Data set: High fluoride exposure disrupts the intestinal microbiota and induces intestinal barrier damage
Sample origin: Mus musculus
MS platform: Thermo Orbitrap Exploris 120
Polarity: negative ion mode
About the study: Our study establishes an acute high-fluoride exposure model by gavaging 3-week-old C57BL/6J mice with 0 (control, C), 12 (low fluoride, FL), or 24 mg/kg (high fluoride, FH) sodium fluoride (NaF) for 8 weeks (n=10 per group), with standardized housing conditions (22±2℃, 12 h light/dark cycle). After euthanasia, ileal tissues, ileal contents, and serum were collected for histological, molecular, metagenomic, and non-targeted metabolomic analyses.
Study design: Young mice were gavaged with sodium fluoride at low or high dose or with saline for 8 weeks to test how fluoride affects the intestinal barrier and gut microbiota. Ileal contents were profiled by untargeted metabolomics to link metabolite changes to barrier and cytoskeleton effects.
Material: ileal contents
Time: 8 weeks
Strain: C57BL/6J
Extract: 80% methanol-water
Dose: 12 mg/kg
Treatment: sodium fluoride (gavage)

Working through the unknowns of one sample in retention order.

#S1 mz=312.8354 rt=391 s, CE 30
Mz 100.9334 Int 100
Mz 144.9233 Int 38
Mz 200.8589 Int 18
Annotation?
Likely inorganic or metal-containing ion.

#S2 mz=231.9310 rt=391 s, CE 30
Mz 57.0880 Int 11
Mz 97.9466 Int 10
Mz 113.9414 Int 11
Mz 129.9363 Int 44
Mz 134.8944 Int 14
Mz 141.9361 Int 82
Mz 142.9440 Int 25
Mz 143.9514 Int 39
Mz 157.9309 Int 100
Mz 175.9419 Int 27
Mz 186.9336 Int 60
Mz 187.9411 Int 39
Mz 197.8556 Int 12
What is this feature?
Likely inorganic or metal-containing ion.

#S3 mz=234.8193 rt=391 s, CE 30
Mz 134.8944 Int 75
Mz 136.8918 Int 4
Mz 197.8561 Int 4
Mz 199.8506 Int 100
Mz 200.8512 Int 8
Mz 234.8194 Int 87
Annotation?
Likely inorganic or metal-containing ion.

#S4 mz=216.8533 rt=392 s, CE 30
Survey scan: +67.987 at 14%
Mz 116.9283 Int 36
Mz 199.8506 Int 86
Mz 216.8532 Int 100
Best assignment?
Likely inorganic or metal-containing ion.

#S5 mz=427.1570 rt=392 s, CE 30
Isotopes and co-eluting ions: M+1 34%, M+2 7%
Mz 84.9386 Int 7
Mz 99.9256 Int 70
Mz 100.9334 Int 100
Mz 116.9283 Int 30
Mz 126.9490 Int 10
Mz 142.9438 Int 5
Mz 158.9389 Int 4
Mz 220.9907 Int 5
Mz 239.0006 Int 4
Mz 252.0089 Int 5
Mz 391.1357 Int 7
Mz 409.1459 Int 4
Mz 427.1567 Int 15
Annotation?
Reads as iron adduct ion (FeC15H35N2O6S-).

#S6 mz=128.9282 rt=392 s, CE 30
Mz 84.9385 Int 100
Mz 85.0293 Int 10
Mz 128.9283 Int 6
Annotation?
Likely inorganic or metal-containing ion.

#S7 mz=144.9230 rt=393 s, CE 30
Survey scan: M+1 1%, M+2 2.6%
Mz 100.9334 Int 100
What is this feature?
Likely inorganic or metal-containing ion. This scan alone may not settle the call.

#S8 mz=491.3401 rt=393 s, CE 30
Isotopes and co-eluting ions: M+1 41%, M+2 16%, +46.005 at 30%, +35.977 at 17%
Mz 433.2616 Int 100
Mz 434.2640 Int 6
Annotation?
Formula candidates: C26H51O6S- 0.19. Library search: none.
